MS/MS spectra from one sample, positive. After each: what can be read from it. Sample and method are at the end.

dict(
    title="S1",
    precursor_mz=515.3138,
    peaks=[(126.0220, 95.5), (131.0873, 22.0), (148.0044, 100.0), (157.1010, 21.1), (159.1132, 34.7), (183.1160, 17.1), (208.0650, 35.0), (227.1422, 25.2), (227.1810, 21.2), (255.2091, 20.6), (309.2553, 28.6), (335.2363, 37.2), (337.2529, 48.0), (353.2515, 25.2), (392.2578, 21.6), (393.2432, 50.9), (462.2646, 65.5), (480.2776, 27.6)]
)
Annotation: The ion is C26H47N2O6S+. Eluted at 260 s.
Fragment ions: 126.0220 C2H8NO3S+; 157.1010 C12H13+; 159.1132 C7H15N2O2+; 183.1160 C14H15+; 227.1422 C16H19O+; 353.2515 C21H37O2S+; 393.2432 C18H37N2O5S+; 480.2776 C26H42NO5S+ (loss of H2O + NH3)

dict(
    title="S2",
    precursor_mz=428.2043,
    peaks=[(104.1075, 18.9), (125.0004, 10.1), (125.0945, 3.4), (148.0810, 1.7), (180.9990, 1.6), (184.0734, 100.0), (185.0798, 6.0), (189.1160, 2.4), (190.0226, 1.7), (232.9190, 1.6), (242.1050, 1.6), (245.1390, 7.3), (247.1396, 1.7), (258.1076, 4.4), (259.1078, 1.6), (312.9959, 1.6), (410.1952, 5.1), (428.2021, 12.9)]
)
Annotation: Probably LPC 9:1;O2, C17H34NO9P, as [M+H]+. Eluted at 170 s.
Fragment ions: 104.1075 C5H14NO+; 125.0004 C2H6O4P+; 184.0734 C5H15NO4P+; 245.1390 C12H21O5+; 410.1952 C17H33NO8P+ (loss of H2O); 428.2021 precursor

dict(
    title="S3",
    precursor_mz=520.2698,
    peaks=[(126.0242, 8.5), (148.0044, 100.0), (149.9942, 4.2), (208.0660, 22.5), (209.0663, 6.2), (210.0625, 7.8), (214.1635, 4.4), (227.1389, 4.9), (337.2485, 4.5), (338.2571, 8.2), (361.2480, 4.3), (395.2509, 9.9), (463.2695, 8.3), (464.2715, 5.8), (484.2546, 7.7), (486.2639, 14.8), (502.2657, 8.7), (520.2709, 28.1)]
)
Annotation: Likely formula C26H43NO6S ([M+Na]+, ion C26H43NNaO6S+). Class: Steroids and steroid derivatives. Eluted at 244 s.
Fragment ions: 148.0044 C2H7NNaO3S+

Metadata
Listed for the study as a whole: Alouatta sara, Amazona leucocephala, apteryx mantelli, Arapaima gigas
Mass spectrometer: maXis
Method: Kinetex Polar C18, qTOF maXis, positive mode
Extract: methanol, 6x diluted
Study: FB-IIN-GNPS Bile acids animal extracts 88 pos
